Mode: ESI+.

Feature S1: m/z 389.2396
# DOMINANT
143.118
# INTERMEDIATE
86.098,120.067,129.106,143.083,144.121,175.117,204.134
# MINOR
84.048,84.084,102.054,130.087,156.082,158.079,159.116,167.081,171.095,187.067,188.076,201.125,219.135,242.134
Small ions: 130.087 C6H12NO2+, 102.054 C4H8NO2+. Observed at 3.4 min.

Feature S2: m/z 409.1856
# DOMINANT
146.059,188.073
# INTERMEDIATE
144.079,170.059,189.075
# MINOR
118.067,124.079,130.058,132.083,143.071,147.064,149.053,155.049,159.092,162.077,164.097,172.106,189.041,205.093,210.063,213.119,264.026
Composition C22H25N4O4+; not identified further. Observed at 2.3 min.

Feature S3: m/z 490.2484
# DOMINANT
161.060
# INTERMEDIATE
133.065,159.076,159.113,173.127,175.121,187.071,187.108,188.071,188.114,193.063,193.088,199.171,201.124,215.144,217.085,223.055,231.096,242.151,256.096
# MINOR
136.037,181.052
Tentative composition C20H36N5O9+. A better scan would help confirm this. Observed at 2.7 min.
Annotated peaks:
133.065 C9H9O+
159.076 C6H11N2O3+
159.113 C7H15N2O2+
161.060 C10H9O2+
173.127 C8H17N2O2+
187.071 C7H11N2O4+
187.108 C8H15N2O3+
188.071 C11H10NO2+
188.114 C6H14N5O2+
193.088 C14H11N+•
201.124 C9H17N2O3+
215.144 C15H19O+
217.085 C13H13O3+
231.096 C9H15N2O5+
256.096 C15H14NO3+

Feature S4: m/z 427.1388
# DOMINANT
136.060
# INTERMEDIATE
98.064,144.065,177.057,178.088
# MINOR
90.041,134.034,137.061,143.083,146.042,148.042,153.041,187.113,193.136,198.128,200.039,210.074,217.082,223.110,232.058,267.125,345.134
Likely formula C16H22N6O6S ([M+H]+, ion C16H23N6O6S+). Class: 5'-deoxyribonucleosides. A better scan would help confirm this. Observed at 2.5 min.
Candidates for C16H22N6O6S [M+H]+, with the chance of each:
CC(=O)NC(CCSCC1OC(n2cnc3c(N)ncnc32)C(O)C1O)C(=O)O (in silico), p=0.19
none of these, p=0.81
Annotated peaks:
134.034 C6H4N3O+
144.065 C6H10NO3+
148.042 C5H10NO2S+
177.057 C7H13O3S+
345.134 C12H21N6O4S+ (loss of C4H2O2)

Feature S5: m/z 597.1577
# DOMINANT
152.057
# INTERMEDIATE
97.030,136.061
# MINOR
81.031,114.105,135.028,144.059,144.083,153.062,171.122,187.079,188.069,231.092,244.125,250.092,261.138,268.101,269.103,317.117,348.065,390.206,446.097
Tentatively Nc1nc2c(ncn2C2OC(CO)C(O)C2P(=O)(O)OCC2OC(n3cnc4c(N)ncnc43)C(O)C2O)c(=O)[nH]1 or a related isomer (C20H25N10O10P, [M+H]+). Observed at 2.3 min.
Candidates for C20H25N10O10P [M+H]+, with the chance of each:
Nc1ncc2ncn(C3OC(COP(=O)(O)C4C(O)C(CO)OC4n4cnc5c(=O)[nH]c(N)nc54)C(O)C3O)c2n1, p=0.10
Nc1nc2c(ncn2C2OC(CO)C(O)C2P(=O)(O)OCC2OC(n3cnc4c(N)ncnc43)C(O)C2O)c(=O)[nH]1, p=0.06
Nc1nc2c(ncn2C2CC(O)C(COP(=O)(O)OC3CC(n4cnc5c(=O)[nH]c(N)nc54)OC3CO)O2)c(=O)[nH]1, p=0.06
Nc1nc2c(ncn2C2OC(CO)C(O)C2OP(=O)(O)OCC2OC(n3cnc4c(N)ncnc43)CC2O)c(=O)[nH]1, p=0.06
Nc1nc2c(ncn2C2CC(O)C(COP(=O)(O)OCC3OC(n4cnc5c(=O)[nH]c(N)nc54)CC3O)O2)c(=O)[nH]1, p=0.05
none of these, p=0.67
Annotated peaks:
135.028 C4H7O5+
152.057 C5H6N5O+

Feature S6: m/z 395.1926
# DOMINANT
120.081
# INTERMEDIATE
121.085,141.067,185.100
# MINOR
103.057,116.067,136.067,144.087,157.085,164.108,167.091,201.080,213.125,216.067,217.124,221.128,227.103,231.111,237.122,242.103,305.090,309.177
Likely formula C18H26N4O6 ([M+H]+, ion C18H27N4O6+). A better scan would help confirm this. Observed at 2.7 min.
Candidates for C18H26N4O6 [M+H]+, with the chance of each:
CC(NC(=O)C(Cc1ccccc1)NC(=O)C(NC(=O)CN)C(C)O)C(=O)O (in silico), p=0.18
none of these, p=0.82
Annotated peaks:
120.081 C8H10N+
157.085 C8H13O3+
221.128 C12H17N2O2+
227.103 C10H15N2O4+
231.111 C13H15N2O2+
237.122 C12H17N2O3+
242.103 C11H16NO5+

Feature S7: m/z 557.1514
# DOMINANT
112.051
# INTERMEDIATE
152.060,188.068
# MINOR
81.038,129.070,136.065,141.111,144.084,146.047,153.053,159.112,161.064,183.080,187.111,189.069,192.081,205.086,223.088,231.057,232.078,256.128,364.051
Tentative composition C19H26N8O10P+. Observed at 2.4 min.
Candidates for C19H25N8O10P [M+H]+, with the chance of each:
N=c1ccn(C2CC(OP(=O)(O)OCC3OC(n4cnc5c(O)nc(=N)[nH]c54)CC3O)C(CO)O2)c(O)n1, p=0.20
Nc1ccn(C2CC(O)C(COP(=O)(O)OC3CC(n4cnc5c(=O)[nH]c(N)nc54)OC3CO)O2)c(=O)n1, p=0.10
none of these, p=0.70
Annotated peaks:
129.070 C10H9+
159.112 C7H15N2O2+
192.081 C14H10N+

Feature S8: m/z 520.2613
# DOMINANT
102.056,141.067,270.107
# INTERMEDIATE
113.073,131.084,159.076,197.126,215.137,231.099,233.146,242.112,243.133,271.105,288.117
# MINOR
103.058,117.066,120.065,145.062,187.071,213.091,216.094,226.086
Likely formula C21H37N5O10 ([M+H]+, ion C21H38N5O10+). Observed at 2.5 min.
Annotated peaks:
117.066 C4H9N2O2+
120.065 C4H10NO3+
131.084 C10H11+
141.067 C6H9N2O2+
159.076 C6H11N2O3+
187.071 C7H11N2O4+
197.126 C8H15N5O+•
213.091 C14H13O2+
226.086 C14H12NO2+
231.099 C12H13N3O2+•
242.112 C10H16N3O4+
243.133 C11H19N2O4+
270.107 C11H16N3O5+
288.117 C11H18N3O6+

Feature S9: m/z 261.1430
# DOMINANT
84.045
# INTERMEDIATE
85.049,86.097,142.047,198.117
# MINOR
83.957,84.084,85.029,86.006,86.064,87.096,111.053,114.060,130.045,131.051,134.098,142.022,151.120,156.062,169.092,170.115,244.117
Likely CC(C)CC(NC(CCC(N)=O)C(=O)O)C(=O)O or a close isomer (C11H20N2O5, [M+H]+). Class: Carboxylic acids and derivatives. A better scan would help confirm this. Observed at 2.3 min.
Candidates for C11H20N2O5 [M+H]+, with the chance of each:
CC(C)CC(NC(CCC(N)=O)C(=O)O)C(=O)O, p=0.72
gamma-Glutamylleucine, CC(C)CC(NC(=O)CCC(N)C(=O)O)C(=O)O, p=0.06
none of these, p=0.22
Annotated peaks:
84.045 C4H6NO+
85.029 C4H5O2+
86.097 C5H12N+
244.117 C11H18NO5+ (loss of NH3)

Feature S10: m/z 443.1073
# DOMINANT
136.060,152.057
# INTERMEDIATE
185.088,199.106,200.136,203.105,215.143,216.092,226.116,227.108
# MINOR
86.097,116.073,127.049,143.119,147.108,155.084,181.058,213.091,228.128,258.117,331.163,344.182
Small ions: 86.097 C5H12N+. Observed at 2.6 min.

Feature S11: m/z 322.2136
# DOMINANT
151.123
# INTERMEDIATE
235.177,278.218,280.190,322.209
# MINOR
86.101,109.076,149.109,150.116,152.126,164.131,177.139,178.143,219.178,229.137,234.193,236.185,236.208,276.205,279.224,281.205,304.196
Tentative composition C17H28N3O3+. A better scan would help confirm this. Observed at 2.8 min.
Annotated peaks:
109.076 C6H9N2+
151.123 C9H15N2+
177.139 C11H17N2+
178.143 C8H20NO3+
276.205 C16H26N3O+ (loss of CH2O2)
280.190 C16H26NO3+ (loss of CH2N2)
322.209 C17H28N3O3+ (precursor)

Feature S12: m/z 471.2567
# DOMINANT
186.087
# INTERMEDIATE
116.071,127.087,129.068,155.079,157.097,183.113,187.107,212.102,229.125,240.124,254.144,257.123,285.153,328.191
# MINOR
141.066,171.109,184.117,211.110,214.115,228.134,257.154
Small ions: 127.087 C6H11N2O+, 116.071 C5H10NO2+. Observed at 2.5 min.

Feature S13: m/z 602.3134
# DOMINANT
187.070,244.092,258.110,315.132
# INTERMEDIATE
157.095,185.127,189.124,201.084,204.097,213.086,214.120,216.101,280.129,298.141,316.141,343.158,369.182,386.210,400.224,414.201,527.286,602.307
Likely formula C25H43N7O10 ([M+H]+, ion C25H44N7O10+). Observed at 2.9 min.
Annotated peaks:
185.127 C9H17N2O2+
187.070 C7H11N2O4+
189.124 C11H15N3+•
201.084 C6H11N5O3+•
204.097 C7H14N3O4+
213.086 C9H13N2O4+
216.101 C13H14NO2+
386.210 C14H32N3O9+
400.224 C22H30N3O4+
602.307 C25H44N7O10+ (precursor)

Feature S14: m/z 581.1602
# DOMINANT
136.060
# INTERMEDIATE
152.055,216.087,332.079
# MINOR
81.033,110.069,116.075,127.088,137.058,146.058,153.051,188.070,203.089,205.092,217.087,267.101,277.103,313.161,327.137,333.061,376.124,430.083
Tentatively Nc1nc2c(ncn2C2CC(OP(=O)(O)OCC3OC(n4cnc5c(N)ncnc54)CC3O)C(CO)O2)c(=O)[nH]1 or a related isomer (C20H25N10O9P, [M+H]+). Observed at 2.3 min.
Candidates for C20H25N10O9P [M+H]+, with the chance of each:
Nc1nc2c(ncn2C2CC(OP(=O)(O)OCC3OC(n4cnc5c(N)ncnc54)CC3O)C(CO)O2)c(=O)[nH]1, p=0.23
Nc1nc2c(ncn2C2CC(O)C(COP(=O)(O)OC3CC(n4cnc5c(N)ncnc54)OC3CO)O2)c(=O)[nH]1, p=0.21
Nc1nc2c(ncn2C2CC(O)C(COP(=O)(O)OCC3OC(n4cnc5c(N)ncnc54)CC3O)O2)c(=O)[nH]1, p=0.06
none of these, p=0.50
Annotated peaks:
152.055 C4H10NO5+

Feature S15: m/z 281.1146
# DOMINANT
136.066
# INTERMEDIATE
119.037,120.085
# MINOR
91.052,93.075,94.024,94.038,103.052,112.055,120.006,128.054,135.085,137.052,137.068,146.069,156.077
Tentative composition C13H17N2O5+. A better scan would help confirm this. Much of the strong signal is not assigned to this ion. Observed at 2.4 min.

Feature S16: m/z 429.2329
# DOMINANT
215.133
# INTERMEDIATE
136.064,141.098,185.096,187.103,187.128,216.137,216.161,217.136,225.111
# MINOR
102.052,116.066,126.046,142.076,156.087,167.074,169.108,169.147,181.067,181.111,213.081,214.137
Composition C19H33N4O7+; not identified further. A better scan would help confirm this. Observed at 2.7 min.

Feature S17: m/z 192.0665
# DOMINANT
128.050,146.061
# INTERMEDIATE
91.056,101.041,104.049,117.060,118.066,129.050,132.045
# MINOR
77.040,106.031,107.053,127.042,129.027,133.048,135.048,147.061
Mass differences fit CH2O2 to 146.061, C2H4O2 to 132.045, CH2O2 + H2O to 128.050, C2H2O3 to 118.066. Small ions: 128.050 C9H6N+, 118.066 C8H8N+. Observed at 3.2 min.

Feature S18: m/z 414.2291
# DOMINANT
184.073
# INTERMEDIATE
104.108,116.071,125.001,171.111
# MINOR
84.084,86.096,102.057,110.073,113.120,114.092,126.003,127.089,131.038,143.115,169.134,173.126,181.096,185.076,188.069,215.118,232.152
Small ions: 169.134 C9H17N2O+, 116.071 C5H10NO2+, 86.096 C5H12N+. Observed at 3.3 min.

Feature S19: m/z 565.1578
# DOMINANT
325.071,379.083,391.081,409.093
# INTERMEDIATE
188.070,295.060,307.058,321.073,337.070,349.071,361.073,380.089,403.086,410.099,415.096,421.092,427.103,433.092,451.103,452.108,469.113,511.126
Composition C26H29O14+; not identified further. Observed at 3.3 min.
Annotated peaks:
295.060 C17H11O5+
307.058 C18H11O5+
321.073 C19H13O5+
325.071 C18H13O6+
337.070 C19H13O6+
361.073 C14H17O11+
403.086 C16H19O12+
421.092 C23H17O8+
427.103 C22H19O9+
433.092 C24H17O8+
451.103 C24H19O9+
469.113 C24H21O10+ (loss of C2H8O4)
511.126 C26H23O11+ (loss of 3 H2O)

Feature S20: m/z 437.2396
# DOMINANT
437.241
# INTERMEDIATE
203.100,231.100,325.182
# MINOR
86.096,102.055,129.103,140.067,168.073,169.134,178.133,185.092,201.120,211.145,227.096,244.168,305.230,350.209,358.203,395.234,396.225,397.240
Composition C21H33N4O6+; not identified further. A better scan would help confirm this. Observed at 2.8 min.

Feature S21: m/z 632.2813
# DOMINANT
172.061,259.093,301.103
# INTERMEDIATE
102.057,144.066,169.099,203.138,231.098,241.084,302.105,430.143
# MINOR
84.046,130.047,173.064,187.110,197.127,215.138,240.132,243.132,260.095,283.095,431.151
Tentative composition C26H42N5O13+. Observed at 3.1 min.
Candidates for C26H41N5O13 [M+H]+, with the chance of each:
CC(=O)NC(CCC(=O)O)C(=O)NC(CCC(=O)O)C(=O)NC(CCC(=O)O)C(=O)NC(CC(C)C)C(=O)NC(C)C(=O)O (in silico), p=0.08
CCC(C)C(NC(=O)C(CCC(=O)O)NC(=O)C(CCC(=O)O)NC(=O)C(CCC(=O)O)NC(C)=O)C(=O)NC(C)C(=O)O (in silico), p=0.03
none of these, p=0.89
Annotated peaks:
144.066 C6H10NO3+
197.127 C10H17N2O2+
203.138 C9H19N2O3+
215.138 C10H19N2O3+
231.098 C9H15N2O5+
259.093 C10H15N2O6+

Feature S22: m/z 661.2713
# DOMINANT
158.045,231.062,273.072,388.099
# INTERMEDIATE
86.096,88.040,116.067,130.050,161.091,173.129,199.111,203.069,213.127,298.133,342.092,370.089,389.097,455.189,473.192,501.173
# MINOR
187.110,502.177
Small ions: 161.091 C6H13N2O3+, 130.050 C5H8NO3+, 88.040 C3H6NO2+, 86.096 C5H12N+. Observed at 3.1 min.

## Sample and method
Source: Mus musculus
Mass spectrometer: maXis
Run details: health: healthy; method: C18 reverse phase, ESI positive, maXis Impact HD; extract: methanol-water (7:3); material: ileum; treatment: vehicle gavage; background: antibiotic treated (ampicillin, vancomycin, neomycin, metronidazole)
Project: Antibiotic Mice All Tissue
Tags: Antibiotics, Bile Acids, Mice tissue
